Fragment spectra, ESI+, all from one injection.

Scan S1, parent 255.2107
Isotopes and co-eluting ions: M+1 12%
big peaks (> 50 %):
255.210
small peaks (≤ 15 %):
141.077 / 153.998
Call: Tentative composition C19H27+. Another ion of the same compound would help confirm this. Elutes at 233 s. Collision energy 23.

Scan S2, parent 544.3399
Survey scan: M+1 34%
big peaks (> 50 %):
184.073 [C5H15NO4P+]
mid-size peaks (15–50 %):
202.078 / 544.340 [C28H51NO7P+ (precursor)]
small peaks (≤ 15 %):
68.948 / 95.035 / 144.171 / 207.831 / 386.865 / 410.964
Call: Tentative composition C28H51NO7P+. Elutes at 235 s. Collision energy 23.

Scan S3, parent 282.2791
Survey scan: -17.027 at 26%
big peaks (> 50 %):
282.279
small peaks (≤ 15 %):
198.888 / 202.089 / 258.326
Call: Tentative composition C18H36NO+. Elutes at 232 s. Collision energy 23.

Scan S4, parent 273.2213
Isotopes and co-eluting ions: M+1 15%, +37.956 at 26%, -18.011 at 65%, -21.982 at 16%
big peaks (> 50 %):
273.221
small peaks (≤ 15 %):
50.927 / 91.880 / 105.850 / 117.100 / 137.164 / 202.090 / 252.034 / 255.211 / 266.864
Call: Ion formula C19H29O+; adduct and structure open. This scan alone may not settle the call. Elutes at 232 s. Collision energy 23.

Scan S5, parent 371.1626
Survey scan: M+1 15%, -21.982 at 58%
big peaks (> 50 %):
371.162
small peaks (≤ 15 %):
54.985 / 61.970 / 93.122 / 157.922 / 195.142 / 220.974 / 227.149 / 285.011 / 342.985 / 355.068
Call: Likely siloxane background ion. This scan alone may not settle the call. Elutes at 231 s. Collision energy 23.

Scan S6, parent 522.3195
big peaks (> 50 %):
184.073 [C5H15NO4P+] / 479.217
mid-size peaks (15–50 %):
522.316 [C25H49NO8P+ (precursor)]
small peaks (≤ 15 %):
164.009 / 248.846 / 320.374 / 367.104 / 381.241 [C18H38O6P+] / 493.749
Call: Tentative composition C25H49NO8P+. The spectrum may be mixed. Elutes at 230 s. Collision energy 23.

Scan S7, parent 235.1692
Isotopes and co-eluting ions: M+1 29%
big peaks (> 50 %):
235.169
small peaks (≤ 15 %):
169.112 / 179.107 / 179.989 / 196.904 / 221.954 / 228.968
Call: Ion formula C15H23O2+; adduct and structure open. Elutes at 238 s. Collision energy 23.

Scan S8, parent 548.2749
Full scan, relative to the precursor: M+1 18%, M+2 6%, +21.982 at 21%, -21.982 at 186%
big peaks (> 50 %):
505.232 [C25H39NaO7P+ (C2H5N lost)] / 548.273 [C27H44NNaO7P+ (precursor)]
mid-size peaks (15–50 %):
164.008 [C2H8NNaO4P+] / 407.256
small peaks (≤ 15 %):
93.001 / 120.966 / 144.914 / 216.116 / 260.194 / 273.341 / 385.274 [C25H37O3+] / 506.093
Call: Tentatively the lipid LPE 22:6 (C27H44NO7P, [M+Na]+). Elutes at 237 s. Collision energy 23.

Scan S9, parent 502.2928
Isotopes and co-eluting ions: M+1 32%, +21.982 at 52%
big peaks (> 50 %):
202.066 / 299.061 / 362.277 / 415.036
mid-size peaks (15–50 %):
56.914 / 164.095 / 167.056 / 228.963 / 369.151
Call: Likely siloxane background ion. Elutes at 238 s. Collision energy 23.

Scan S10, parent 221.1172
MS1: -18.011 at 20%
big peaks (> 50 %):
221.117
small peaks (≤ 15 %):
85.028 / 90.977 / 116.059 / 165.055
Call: Tentative composition C13H17O3+. Elutes at 227 s. Collision energy 23.

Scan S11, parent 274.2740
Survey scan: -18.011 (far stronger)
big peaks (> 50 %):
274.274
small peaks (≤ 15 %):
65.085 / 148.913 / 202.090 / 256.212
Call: Tentative composition C16H36NO2+. Elutes at 228 s. Collision energy 23.

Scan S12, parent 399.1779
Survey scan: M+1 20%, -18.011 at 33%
big peaks (> 50 %):
399.178 [C21H28NaO6+ (precursor)]
small peaks (≤ 15 %):
94.863 / 101.096 [C6H13O+] / 109.015 / 145.890 / 199.073 [C11H12NaO2+] / 202.002 / 299.162 [C17H24NaO3+]
Call: Tentative composition C21H28NaO6+. Elutes at 232 s. Collision energy 23.

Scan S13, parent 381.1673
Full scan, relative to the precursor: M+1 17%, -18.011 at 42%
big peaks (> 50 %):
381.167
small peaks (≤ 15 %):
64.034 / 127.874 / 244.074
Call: Tentative composition C21H26NaO5+. Another ion of the same compound would help confirm this. Elutes at 229 s. Collision energy 23.

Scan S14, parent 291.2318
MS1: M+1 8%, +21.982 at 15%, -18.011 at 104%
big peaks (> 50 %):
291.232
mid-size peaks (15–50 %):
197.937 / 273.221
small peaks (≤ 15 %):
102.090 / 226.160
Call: Tentative composition C19H31O2+. Elutes at 236 s. Collision energy 23.

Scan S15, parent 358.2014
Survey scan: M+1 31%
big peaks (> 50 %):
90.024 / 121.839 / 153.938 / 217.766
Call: Tentative composition C21H28NO4+. This scan alone may not settle the call. Elutes at 232 s. Collision energy 23.

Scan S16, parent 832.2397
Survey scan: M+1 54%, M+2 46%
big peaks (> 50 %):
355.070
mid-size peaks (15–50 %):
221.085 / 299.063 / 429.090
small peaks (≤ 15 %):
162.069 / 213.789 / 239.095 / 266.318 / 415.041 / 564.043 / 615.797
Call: Likely siloxane background ion. Elutes at 228 s. Collision energy 23.

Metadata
Organism: Homo sapiens
Instrument: Thermo Orbitrap Exploris 240
Study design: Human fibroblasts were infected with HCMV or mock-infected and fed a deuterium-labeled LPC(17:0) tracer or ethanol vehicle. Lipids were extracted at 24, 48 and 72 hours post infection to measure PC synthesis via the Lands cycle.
Time: 48 hours post infection
Treatment: mock infection
Strain: HFF-hTERT fibroblasts
Material: cultured fibroblast cells
Data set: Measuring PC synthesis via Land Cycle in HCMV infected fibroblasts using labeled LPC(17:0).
